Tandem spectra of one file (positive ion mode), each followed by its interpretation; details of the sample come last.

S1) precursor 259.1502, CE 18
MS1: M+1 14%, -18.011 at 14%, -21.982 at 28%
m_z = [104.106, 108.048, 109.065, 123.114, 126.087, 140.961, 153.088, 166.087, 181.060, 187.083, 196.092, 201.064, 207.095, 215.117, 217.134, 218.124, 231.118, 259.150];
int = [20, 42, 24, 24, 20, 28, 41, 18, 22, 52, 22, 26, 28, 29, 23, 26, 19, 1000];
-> Neutral losses: C2H4 to 231.118. Low-mass fragments fit 104.106 C5H14NO+. Possible markers: 104.106 (choline). No confident formula. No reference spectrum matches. Retention 292 s.

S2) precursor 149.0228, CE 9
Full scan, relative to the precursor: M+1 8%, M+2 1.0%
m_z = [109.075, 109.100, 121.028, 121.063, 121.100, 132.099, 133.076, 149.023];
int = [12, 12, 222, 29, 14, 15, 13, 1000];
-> The ion is C8H5O3+. A better scan would help confirm this. Retention 295 s.
Peak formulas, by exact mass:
- 149.023 C8H5O3+ precursor
- 121.028 C7H5O2+ (loss of CO)

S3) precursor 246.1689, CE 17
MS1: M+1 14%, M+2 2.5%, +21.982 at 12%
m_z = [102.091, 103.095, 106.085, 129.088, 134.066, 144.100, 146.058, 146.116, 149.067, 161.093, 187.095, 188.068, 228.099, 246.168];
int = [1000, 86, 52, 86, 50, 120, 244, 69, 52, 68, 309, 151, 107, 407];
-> The ion is C12H24NO4+. A better scan would help confirm this. Retention 299 s.
Peak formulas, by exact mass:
- 246.168 C12H24NO4+ precursor
- 187.095 C9H15O4+ (loss of C3H9N)
- 146.116 C7H16NO2+
- 144.100 C7H14NO2+
- 106.085 C4H12NO2+
- 102.091 C5H12NO+

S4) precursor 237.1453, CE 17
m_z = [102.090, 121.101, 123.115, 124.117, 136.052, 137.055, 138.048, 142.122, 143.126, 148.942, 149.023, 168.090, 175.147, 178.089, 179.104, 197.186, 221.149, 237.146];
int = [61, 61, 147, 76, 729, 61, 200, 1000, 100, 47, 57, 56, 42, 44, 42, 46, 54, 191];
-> Low-mass fragments fit 142.122 C8H16NO+, 123.115 C9H15+. No confident formula. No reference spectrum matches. Retention 299 s.

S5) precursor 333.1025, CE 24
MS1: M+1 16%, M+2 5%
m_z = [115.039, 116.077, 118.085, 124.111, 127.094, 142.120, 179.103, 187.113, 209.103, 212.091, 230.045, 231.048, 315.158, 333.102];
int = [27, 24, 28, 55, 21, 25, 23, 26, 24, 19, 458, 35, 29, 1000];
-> Low-mass fragments fit 124.111 C8H14N+, 115.039 C5H7O3+. No confident formula. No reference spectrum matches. Retention 300 s.

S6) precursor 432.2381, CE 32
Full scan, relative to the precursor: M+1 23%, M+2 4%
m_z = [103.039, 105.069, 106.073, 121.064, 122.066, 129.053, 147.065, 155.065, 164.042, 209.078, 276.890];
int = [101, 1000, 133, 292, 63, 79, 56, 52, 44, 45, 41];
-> Low-mass fragments fit 105.069 C8H9+, 103.039 C4H7O3+. No confident formula. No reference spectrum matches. Retention 305 s.

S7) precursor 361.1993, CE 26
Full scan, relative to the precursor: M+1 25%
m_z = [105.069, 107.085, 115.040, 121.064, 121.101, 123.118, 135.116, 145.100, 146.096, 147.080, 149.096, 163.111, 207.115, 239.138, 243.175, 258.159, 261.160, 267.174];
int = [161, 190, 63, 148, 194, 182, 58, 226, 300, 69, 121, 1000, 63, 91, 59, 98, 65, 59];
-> [M+H]+ of C21H28O5, probably Cortisone, CC12CCC(=O)C=C1CCC1C2C(=O)CC2(C)C1CCC2(O)C(=O)CO. Retention 306 s.
Peak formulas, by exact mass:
- 163.111 C11H15O+
- 149.096 C10H13O+
- 147.080 C10H11O+
- 145.100 C11H13+
- 135.116 C10H15+
- 121.101 C9H13+
- 121.064 C8H9O+
- 107.085 C8H11+
- 105.069 C8H9+
Candidates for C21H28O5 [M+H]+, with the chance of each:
- Cortisone, CC12CCC(=O)C=C1CCC1C2C(=O)CC2(C)C1CCC2(O)C(=O)CO 0.71
- none of these 0.29

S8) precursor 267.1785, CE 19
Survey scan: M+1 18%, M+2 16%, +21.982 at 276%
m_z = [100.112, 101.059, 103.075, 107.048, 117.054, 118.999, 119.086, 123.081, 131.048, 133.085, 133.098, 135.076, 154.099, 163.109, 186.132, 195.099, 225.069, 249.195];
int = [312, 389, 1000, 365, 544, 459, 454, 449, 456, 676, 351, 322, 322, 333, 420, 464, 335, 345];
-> Low-mass fragments fit 103.075 C5H11O2+, 100.112 C6H14N+. No confident formula. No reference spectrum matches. Retention 307 s.

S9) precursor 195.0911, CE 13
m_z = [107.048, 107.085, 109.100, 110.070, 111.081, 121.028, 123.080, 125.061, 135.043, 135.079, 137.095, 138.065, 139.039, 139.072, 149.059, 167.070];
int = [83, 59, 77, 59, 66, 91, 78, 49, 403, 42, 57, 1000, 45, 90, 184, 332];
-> Low-mass fragments fit 109.100 C8H13+. No confident formula. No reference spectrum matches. Retention 307 s.

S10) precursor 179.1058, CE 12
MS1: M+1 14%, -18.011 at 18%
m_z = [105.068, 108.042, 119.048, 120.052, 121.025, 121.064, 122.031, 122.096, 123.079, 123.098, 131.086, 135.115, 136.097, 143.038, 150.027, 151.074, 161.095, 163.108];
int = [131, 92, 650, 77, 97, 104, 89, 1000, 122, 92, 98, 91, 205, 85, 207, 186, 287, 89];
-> The ion is C11H15O2+. Retention 308 s.

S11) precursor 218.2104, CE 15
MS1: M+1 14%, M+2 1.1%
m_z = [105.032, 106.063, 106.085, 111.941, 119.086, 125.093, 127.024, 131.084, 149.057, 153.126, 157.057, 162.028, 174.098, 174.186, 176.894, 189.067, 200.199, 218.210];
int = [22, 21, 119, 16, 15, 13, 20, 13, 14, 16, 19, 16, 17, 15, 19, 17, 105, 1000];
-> The ion is C12H28NO2+. A better scan would help confirm this. Retention 314 s.

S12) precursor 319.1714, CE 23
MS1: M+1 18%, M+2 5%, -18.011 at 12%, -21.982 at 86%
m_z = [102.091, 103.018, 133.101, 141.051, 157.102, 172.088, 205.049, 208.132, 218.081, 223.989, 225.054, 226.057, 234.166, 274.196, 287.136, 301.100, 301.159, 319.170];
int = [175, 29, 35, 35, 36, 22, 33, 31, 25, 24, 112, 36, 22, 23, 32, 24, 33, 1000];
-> Low-mass fragments fit 133.101 C10H13+, 102.091 C5H12NO+. No confident formula. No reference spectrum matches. Retention 315 s.

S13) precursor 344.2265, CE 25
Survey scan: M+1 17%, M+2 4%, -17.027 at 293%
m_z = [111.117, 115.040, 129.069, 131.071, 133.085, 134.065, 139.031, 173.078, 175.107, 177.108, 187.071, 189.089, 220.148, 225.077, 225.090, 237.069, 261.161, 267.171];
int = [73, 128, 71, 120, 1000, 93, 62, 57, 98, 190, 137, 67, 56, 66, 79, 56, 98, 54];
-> Tentatively heptaethylene glycol, OCCOCCOCCOCCOCCOCCOCCO (C14H30O8, [M+NH4]+). This ion alone may not settle the call. Retention 321 s.
Peak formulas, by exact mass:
- 189.089 C12H13O2+
- 133.085 C6H13O3+
- 129.069 C10H9+

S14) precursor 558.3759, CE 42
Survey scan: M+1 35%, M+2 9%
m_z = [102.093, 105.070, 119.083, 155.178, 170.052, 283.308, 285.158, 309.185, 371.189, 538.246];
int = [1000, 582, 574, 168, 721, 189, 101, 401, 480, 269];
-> Low-mass fragments fit 155.178 C11H23+, 105.070 C8H9+. No confident formula. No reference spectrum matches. Retention 322 s.

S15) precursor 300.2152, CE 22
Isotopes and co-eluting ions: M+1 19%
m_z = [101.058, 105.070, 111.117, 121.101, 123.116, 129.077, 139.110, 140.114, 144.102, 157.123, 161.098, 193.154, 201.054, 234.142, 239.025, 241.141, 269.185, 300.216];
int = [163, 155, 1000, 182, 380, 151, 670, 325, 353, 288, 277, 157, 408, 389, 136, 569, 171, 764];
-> Ion formula probably C16H30NO4+. Likely class: Fatty Acyls. Retention 322 s.
Peak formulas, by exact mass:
- 300.216 C16H30NO4+ precursor
- 241.141 C13H21O4+ (loss of C3H9N)
- 144.102 C7H14NO2+
- 139.110 C9H15O+
- 123.116 C9H15+
- 121.101 C9H13+
- 111.117 C8H15+
- 105.070 C8H9+
- 101.058 C5H9O2+

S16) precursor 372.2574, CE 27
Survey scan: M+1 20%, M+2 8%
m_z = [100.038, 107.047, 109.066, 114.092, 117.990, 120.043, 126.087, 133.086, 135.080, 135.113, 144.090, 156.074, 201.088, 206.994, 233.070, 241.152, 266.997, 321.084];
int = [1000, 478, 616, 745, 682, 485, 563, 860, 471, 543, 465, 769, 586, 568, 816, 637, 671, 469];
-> Low-mass fragments fit 135.080 C9H11O+, 100.038 C4H6NO2+. No confident formula. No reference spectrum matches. Retention 323 s.

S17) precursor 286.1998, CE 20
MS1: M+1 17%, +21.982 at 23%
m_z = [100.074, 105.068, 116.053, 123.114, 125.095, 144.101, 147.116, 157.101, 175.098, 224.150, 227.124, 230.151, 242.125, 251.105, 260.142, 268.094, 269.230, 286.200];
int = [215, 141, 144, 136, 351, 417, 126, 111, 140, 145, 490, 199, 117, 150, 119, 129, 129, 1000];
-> Ion formula probably C15H28NO4+. Retention 326 s.

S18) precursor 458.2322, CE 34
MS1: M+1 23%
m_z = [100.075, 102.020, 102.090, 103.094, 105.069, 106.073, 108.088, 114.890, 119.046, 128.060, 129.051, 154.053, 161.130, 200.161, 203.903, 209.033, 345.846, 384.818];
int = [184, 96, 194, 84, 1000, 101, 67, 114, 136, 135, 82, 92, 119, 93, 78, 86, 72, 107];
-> Low-mass fragments fit 105.069 C8H9+, 100.075 C5H10NO+. No confident formula. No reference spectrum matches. Retention 327 s.

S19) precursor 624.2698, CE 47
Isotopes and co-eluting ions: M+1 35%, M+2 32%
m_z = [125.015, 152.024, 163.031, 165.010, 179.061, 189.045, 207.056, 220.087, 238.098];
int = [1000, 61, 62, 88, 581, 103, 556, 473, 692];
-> Formula candidates: C35H43ClNO7+, score 0.21. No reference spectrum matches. Retention 330 s.

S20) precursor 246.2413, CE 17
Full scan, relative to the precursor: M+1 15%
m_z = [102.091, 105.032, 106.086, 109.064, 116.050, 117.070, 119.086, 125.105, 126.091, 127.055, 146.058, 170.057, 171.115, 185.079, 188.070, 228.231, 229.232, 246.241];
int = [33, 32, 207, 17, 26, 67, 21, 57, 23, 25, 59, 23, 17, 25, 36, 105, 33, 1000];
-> The ion is C14H32NO2+. Retention 334 s.

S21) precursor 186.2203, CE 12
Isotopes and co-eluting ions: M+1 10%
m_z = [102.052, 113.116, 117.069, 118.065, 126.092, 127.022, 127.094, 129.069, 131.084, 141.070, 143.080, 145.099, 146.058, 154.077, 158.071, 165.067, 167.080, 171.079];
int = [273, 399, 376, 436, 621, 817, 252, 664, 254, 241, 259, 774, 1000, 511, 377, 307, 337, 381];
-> Ion formula probably C12H28N+. Much of the strong signal is not assigned to this ion. Retention 337 s.

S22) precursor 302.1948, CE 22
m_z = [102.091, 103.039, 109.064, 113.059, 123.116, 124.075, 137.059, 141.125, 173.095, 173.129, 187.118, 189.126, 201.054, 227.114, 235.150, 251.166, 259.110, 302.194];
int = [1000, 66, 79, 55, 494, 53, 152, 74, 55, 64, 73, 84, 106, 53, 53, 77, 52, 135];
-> Ion formula probably C15H28NO5+. Retention 338 s.
Peak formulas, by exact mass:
- 302.194 C15H28NO5+ precursor
- 189.126 C13H17O+
- 173.095 C12H13O+
- 137.059 C8H9O2+
- 124.075 C7H10NO+
- 123.116 C9H15+
- 113.059 C6H9O2+
- 109.064 C7H9O+
- 103.039 C4H7O3+
- 102.091 C5H12NO+
Candidates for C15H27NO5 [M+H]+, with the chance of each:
- CCON1C(C)(C)CC(OC(=O)CCC(=O)O)CC1(C)C 0.14
- CC1(C)CC(OC(=O)CCC(=O)O)CC(C)(C)N1CCO 0.10
- none of these 0.76

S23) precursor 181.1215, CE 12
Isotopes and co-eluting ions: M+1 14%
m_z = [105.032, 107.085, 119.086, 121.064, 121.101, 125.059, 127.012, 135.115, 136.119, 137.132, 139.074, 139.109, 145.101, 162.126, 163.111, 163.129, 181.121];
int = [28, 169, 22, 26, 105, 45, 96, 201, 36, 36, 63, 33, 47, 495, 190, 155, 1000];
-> The ion is C11H17O2+. Retention 343 s.

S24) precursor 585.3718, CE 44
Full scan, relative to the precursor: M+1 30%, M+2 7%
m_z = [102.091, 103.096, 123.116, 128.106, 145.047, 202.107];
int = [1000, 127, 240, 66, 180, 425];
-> Ion formula probably C30H53N2O9+. Retention 343 s.
Peak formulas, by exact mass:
- 202.107 C9H16NO4+
- 128.106 C7H14NO+
- 123.116 C9H15+
- 102.091 C5H12NO+
Candidates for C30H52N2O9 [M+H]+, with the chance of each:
- CC1(C)CC(OC(=O)CCC(=O)OC2CC(C)(C)N(CCOC(=O)CCC(=O)O)C(C)(C)C2)CC(C)(C)N1CCO (in silico) 0.10
- none of these 0.90

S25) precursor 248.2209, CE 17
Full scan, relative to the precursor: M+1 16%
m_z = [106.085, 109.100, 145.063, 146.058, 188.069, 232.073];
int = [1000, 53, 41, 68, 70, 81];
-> Low-mass fragments fit 106.085 C4H12NO2+. Formula candidates: C13H30NO3+, score 0.26. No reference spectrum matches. Retention 345 s.

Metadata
Organism: Homo sapiens
Instrument: Agilent 6550 QTOF
Method: RPLC positive mode
Clinical group: unexplained infertility
Material: follicular fluid
Sample: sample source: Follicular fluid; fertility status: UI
Data set: Dysregulated Follicular Fluid Metabolism in Women with Unexplained Infertility
